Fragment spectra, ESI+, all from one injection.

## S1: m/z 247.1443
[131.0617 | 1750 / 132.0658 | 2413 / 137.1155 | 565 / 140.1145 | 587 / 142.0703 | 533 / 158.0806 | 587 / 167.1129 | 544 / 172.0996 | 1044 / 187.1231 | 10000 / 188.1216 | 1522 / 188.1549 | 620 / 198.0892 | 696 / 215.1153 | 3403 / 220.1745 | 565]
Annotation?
Best ion formula, uncertain: C14H19N2O2+. This scan alone may not settle the call. Eluted at 3.3 min.
Assigned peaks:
  m/z 198.0892 C13H12NO+ (CH7NO lost)
  m/z 187.1231 C12H15N2+ (C2H4O2 lost)
  m/z 131.0617 C8H7N2+

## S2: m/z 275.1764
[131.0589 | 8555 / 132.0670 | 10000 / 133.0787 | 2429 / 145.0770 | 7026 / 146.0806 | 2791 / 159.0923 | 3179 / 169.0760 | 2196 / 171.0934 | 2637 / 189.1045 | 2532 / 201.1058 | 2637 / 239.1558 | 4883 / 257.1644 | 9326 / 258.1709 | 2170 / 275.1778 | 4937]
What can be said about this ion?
Best ion formula, uncertain: C16H23N2O2+. Another ion of the same compound would help confirm this. Eluted at 3.4 min.
Assigned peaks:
  m/z 275.1778 precursor
  m/z 257.1644 C16H21N2O+ (H2O lost)
  m/z 239.1558 C16H19N2+ (2 H2O lost)
  m/z 189.1045 C11H13N2O+ (C5H10O lost)
  m/z 171.0934 C11H11N2+
  m/z 159.0923 C10H11N2+
  m/z 145.0770 C9H9N2+
  m/z 131.0589 C8H7N2+

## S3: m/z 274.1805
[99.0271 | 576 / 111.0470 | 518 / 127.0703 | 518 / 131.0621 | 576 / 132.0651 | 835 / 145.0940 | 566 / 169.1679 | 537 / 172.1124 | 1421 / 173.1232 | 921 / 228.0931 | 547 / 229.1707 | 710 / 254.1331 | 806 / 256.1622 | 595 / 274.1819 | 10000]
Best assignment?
Small ions: 169.1679 C10H21N2+. Eluted at 3.5 min.

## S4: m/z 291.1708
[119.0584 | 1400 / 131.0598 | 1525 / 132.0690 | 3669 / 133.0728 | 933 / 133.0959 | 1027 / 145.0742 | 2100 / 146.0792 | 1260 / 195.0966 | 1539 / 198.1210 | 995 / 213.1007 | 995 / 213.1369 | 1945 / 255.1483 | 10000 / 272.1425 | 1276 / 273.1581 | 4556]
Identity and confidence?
Best ion formula, uncertain: C16H23N2O3+. This scan alone may not settle the call. Eluted at 2.8 min.
Assigned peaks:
  m/z 273.1581 C16H21N2O2+ (H2O lost)
  m/z 255.1483 C16H19N2O+ (2 H2O lost)
  m/z 213.1369 C14H17N2+ (C2H6O3 lost)
  m/z 213.1007 C13H13N2O+ (C3H10O2 lost)
  m/z 133.0959 C5H13N2O2+
  m/z 131.0598 C8H7N2+

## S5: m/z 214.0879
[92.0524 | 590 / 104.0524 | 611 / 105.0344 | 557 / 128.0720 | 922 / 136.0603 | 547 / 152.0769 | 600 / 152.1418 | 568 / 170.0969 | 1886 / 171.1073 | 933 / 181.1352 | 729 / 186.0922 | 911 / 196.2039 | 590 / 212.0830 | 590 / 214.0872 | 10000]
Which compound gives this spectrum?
Mass differences fit CO to 186.0922. Eluted at 3.6 min.

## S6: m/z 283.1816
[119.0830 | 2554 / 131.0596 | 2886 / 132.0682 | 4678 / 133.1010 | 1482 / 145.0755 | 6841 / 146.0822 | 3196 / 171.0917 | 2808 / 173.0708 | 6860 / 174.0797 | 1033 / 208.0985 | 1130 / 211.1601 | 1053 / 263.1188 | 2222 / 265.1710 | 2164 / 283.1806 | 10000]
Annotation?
Mass differences fit H2O to 265.1710. Candidate ion formulas, none certain: C18H23N2O+ (75% of fragment height). Eluted at 4.2 min.

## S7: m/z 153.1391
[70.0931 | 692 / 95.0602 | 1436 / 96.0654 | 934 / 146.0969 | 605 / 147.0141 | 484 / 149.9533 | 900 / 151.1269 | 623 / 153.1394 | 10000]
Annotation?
Best ion formula, uncertain: C9H17N2+. This scan alone may not settle the call. Eluted at 3.4 min.

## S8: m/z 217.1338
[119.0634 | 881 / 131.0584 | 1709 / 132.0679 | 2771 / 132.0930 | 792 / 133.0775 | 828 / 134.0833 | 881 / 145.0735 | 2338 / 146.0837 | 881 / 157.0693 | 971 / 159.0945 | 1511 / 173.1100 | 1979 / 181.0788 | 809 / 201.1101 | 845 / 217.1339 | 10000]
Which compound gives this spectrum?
Ion C13H17N2O+, likely [M+H]+ of C13H16N2O; structure open. Eluted at 1.9 min.

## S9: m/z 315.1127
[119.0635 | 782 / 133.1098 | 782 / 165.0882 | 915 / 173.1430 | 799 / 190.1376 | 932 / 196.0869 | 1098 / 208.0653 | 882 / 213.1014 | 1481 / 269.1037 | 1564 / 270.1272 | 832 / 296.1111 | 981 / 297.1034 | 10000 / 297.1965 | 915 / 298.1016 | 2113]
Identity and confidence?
Best ion formula, uncertain: C17H16FN2O3+. Eluted at 3.9 min.
Assigned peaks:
  m/z 297.1034 C17H14FN2O2+ (H2O lost)

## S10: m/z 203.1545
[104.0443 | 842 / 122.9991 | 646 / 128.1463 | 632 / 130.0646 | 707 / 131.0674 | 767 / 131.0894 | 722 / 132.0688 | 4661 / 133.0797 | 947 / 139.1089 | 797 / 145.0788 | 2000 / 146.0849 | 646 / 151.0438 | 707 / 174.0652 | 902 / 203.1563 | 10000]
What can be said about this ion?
Ion formula C13H19N2+; adduct and structure open. This scan alone may not settle the call. Eluted at 3.9 min.

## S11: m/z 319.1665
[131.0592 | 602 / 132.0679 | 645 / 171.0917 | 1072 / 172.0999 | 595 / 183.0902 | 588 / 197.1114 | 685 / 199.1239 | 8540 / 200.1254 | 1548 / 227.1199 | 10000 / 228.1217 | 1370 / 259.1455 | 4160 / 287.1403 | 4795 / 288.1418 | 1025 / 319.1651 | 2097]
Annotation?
Mass differences fit CH4O to 287.1403, C2H4O2 to 259.1455. Eluted at 3.7 min.

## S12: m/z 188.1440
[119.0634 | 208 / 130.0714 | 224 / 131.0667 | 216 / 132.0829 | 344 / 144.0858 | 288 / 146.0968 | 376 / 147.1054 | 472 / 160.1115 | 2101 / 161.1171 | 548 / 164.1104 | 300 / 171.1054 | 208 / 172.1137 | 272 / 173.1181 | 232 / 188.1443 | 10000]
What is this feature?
Ion C13H18N+, likely [M+H]+ of C13H17N; structure open. Eluted at 3.0 min.
Candidates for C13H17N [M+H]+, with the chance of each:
  0.19 1,2,3,4,5,6,7,8-octahydroacridine, c1c2c(nc3c1CCCC3)CCCC2
  0.81 not listed
Assigned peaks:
  m/z 188.1443 precursor
  m/z 172.1137 C12H14N+ (CH4 lost)
  m/z 160.1115 C11H14N+ (C2H4 lost)
  m/z 146.0968 C10H12N+ (C3H6 lost)

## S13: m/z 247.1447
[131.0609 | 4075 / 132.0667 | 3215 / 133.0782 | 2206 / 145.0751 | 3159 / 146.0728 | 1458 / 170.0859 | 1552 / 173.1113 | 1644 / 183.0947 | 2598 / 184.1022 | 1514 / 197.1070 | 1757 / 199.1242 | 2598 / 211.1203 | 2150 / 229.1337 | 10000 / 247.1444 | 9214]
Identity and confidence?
Best ion formula, uncertain: C14H19N2O2+. Eluted at 2.2 min.
Candidates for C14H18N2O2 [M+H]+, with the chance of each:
  0.09 7-imidazo[1,5-a]pyridin-5-ylheptanoic acid, O=C(O)CCCCCCc1cccc2cncn12
  0.03 2-[2-(oxan-4-yl)-3H-benzimidazol-5-yl]ethanol, OCCc1ccc2nc(C3CCOCC3)[nH]c2c1
  0.88 not listed
Assigned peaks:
  m/z 247.1444 precursor
  m/z 229.1337 C14H17N2O+ (H2O lost)
  m/z 199.1242 C13H15N2+ (CH4O2 lost)
  m/z 197.1070 C13H13N2+ (CH6O2 lost)
  m/z 145.0751 C9H9N2+
  m/z 131.0609 C8H7N2+

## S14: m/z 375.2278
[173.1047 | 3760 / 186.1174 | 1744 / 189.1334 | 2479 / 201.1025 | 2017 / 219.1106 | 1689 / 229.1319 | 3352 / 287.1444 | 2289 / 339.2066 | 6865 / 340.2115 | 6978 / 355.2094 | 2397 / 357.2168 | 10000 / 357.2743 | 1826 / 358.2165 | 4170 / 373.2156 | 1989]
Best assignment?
Mass differences fit H2O to 357.2168, 2 H2O to 339.2066. Eluted at 3.4 min.

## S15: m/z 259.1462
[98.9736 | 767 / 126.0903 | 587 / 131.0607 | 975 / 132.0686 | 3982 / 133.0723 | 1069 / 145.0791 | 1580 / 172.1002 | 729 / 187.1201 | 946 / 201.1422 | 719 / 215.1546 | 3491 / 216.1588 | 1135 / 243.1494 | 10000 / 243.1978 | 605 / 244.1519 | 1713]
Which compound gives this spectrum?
Best ion formula, uncertain: C15H19N2O2+. This scan alone may not settle the call. Eluted at 3.0 min.

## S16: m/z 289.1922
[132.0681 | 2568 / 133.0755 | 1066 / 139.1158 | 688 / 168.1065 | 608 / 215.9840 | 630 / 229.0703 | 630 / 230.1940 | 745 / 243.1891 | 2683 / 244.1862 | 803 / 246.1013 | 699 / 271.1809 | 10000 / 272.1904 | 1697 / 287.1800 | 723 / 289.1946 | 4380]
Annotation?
Best ion formula, uncertain: C17H25N2O2+. Eluted at 4.0 min.
Assigned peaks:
  m/z 271.1809 C17H23N2O+ (H2O lost)
  m/z 133.0755 C8H9N2+

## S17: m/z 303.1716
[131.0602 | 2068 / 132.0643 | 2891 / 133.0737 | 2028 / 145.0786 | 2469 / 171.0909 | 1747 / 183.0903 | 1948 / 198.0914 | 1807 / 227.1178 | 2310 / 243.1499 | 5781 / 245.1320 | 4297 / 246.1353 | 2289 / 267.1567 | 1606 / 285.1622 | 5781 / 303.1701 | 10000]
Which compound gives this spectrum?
Mass differences fit H2O to 285.1622, C2H4O2 to 243.1499. Small ions: 132.0643 C5H10NO3+. Eluted at 2.9 min.

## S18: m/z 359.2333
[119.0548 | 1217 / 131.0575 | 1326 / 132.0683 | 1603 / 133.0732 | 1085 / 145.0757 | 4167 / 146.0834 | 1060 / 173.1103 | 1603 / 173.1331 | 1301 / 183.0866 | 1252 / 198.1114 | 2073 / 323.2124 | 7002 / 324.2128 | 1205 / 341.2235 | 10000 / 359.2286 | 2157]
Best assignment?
Best ion formula, uncertain: C21H31N2O3+. Eluted at 3.8 min.
Assigned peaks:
  m/z 341.2235 C21H29N2O2+ (H2O lost)
  m/z 323.2124 C21H27N2O+ (2 H2O lost)
  m/z 198.1114 C10H16NO3+
  m/z 173.1331 C13H17+
  m/z 145.0757 C9H9N2+

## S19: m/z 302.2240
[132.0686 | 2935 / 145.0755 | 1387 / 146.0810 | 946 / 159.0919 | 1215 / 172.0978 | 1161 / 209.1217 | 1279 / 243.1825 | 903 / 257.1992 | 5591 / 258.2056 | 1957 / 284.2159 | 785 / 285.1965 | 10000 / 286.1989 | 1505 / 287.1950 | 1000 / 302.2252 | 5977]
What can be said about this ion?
Ion C18H28N3O+, likely [M+H]+ of C18H27N3O; structure open. This scan alone may not settle the call. Eluted at 3.9 min.
Candidates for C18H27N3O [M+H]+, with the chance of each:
  0.17 NC(=O)CCCCCCCCCCc1nc2ccccc2[nH]1 (in silico)
  0.83 not listed
Assigned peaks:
  m/z 302.2252 precursor
  m/z 285.1965 C18H25N2O+ (NH3 lost)
  m/z 257.1992 C17H25N2+ (CH3NO lost)
  m/z 159.0919 C10H11N2+
  m/z 145.0755 C9H9N2+

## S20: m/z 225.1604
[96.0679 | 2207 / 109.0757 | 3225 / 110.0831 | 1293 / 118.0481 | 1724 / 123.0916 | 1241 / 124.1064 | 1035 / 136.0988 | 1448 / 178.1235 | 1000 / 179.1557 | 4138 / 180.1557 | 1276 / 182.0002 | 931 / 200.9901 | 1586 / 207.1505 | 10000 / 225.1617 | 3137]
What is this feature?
Best ion formula, uncertain: C12H21N2O2+. Eluted at 2.9 min.
Assigned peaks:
  m/z 225.1617 precursor
  m/z 207.1505 C12H19N2O+ (H2O lost)
  m/z 179.1557 C11H19N2+ (CH2O2 lost)
  m/z 178.1235 C11H16NO+ (CH5NO lost)
  m/z 123.0916 C7H11N2+
  m/z 109.0757 C6H9N2+

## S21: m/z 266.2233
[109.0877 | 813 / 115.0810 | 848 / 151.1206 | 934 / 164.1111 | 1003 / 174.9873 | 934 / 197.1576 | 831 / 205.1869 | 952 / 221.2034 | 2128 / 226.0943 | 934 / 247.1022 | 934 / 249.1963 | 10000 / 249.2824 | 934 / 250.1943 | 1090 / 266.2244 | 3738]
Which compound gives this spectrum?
Best ion formula, uncertain: C15H28N3O+. This scan alone may not settle the call. Eluted at 3.7 min.
Assigned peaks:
  m/z 266.2244 precursor
  m/z 250.1943 C14H24N3O+ (CH4 lost)
  m/z 249.1963 C15H25N2O+ (NH3 lost)
  m/z 221.2034 C14H25N2+ (CH3NO lost)

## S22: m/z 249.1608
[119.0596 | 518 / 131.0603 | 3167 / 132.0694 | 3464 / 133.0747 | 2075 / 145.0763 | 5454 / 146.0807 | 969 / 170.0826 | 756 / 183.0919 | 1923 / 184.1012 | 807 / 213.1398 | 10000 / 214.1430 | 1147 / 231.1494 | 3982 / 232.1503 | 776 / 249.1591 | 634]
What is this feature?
Mass differences fit H2O to 231.1494, 2 H2O to 213.1398. Candidate ion formulas, none certain: C12H26O3P+ (59% of fragment height); C14H21N2O2+ (72% of fragment height). Top candidate: [M+H]+ of C12H25O3P. Eluted at 2.6 min.

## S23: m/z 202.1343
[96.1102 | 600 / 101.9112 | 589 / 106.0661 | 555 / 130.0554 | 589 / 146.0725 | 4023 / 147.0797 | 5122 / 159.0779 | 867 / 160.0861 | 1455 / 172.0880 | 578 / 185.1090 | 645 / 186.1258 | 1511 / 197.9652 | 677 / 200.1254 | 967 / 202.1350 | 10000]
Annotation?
Ion C12H16N3+, likely [M+H]+ of C12H15N3; structure open. This scan alone may not settle the call. Eluted at 2.8 min.
Candidates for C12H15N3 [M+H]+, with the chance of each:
  0.19 7,8,9,10-tetrahydro-6H-azepino[1,2-a]benzimidazol-4-amine, Nc1cccc2c1nc1n2CCCCC1
  0.18 7,8,9,10-tetrahydro-6H-azepino[1,2-a]benzimidazol-3-amine, Nc1ccc2c(c1)nc1n2CCCCC1
  0.63 not listed
Assigned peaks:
  m/z 202.1350 precursor
  m/z 185.1090 C12H13N2+ (NH3 lost)
  m/z 172.0880 C10H10N3+ (C2H6 lost)
  m/z 160.0861 C9H10N3+ (C3H6 lost)
  m/z 146.0725 C8H8N3+ (C4H8 lost)
  m/z 106.0661 C7H8N+ (C5H8N2 lost)

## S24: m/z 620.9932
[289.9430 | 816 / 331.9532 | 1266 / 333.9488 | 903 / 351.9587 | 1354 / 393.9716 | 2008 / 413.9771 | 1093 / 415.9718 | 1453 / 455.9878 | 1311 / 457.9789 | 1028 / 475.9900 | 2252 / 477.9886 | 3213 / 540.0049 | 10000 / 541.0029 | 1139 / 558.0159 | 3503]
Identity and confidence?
Reads as inorganic or metal-containing ion. Eluted at 2.4 min.

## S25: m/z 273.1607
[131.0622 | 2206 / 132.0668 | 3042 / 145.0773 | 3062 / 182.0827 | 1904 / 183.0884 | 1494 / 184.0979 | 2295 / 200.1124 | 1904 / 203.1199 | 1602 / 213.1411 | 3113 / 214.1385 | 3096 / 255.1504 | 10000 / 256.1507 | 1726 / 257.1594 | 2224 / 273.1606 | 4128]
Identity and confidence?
Mass differences fit H2O to 255.1504, C2H4O2 to 213.1411. Candidate ion formulas, none certain: C13H25N2O2S+ (73% of fragment height). Eluted at 2.7 min.

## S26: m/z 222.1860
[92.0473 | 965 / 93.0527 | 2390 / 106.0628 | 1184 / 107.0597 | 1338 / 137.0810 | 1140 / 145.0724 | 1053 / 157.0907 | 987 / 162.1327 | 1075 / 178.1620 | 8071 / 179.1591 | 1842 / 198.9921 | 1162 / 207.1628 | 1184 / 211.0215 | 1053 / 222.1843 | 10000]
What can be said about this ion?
Best ion formula, uncertain: C14H24NO+. Some main peaks are unassigned, so the spectrum may be mixed. Eluted at 4.0 min.

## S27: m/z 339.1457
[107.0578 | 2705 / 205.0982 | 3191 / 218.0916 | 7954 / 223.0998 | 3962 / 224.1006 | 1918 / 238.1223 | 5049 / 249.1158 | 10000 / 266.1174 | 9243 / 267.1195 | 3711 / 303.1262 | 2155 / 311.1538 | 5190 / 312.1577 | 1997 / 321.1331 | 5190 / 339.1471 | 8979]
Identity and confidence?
Reads as metal adduct ion. Eluted at 2.5 min.

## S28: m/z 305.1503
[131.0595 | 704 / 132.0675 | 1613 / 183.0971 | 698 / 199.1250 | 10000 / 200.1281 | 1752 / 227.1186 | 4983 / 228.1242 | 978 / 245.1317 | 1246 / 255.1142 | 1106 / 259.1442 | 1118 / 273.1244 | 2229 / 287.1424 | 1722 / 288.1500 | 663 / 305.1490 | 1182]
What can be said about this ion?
Ion C16H21N2O4+, likely [M+H]+ of C16H20N2O4; structure open. Eluted at 3.2 min.
Assigned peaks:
  m/z 305.1490 precursor
  m/z 287.1424 C16H19N2O3+ (H2O lost)
  m/z 273.1244 C15H17N2O3+ (CH4O lost)
  m/z 259.1442 C15H19N2O2+ (CH2O2 lost)
  m/z 255.1142 C15H15N2O2+ (CH6O2 lost)
  m/z 227.1186 C14H15N2O+ (C2H6O3 lost)
  m/z 199.1250 C13H15N2+
  m/z 131.0595 C8H7N2+

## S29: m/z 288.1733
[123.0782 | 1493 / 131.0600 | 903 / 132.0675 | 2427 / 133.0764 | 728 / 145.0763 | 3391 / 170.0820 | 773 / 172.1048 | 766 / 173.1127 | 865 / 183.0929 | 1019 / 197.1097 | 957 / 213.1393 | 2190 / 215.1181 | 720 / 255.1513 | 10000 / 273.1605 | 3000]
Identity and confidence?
Candidate ion formulas, none certain: C13H26N3O2S+ (79% of fragment height). Top candidate: [M+H]+ of C13H25N3O2S. Under C13H26N3O2S+: peaks explained: 197.1097 C10H17N2S+, 183.0929 C9H15N2S+, 173.1127 C8H17N2S+, 145.0763 C9H9N2+, 133.0764 C8H9N2+, 131.0600 C8H7N2+. Eluted at 2.8 min.

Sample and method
Acquired on: impact
Preparation in this study: Sea surface water extracted on C18 or carbon solid phase; aerosol collected as sea spray; injections of 5-20 uL; reversed-phase LC on Bruker maXis Impact QTOF.
Run details: extract: carbon solid-phase filter; material: sea surface water; method: injection 20 uL
Study: CAICE CARB C18 Aerosol Headspace Samples Maxis Impact LCMS Runs
Keywords: CAICE
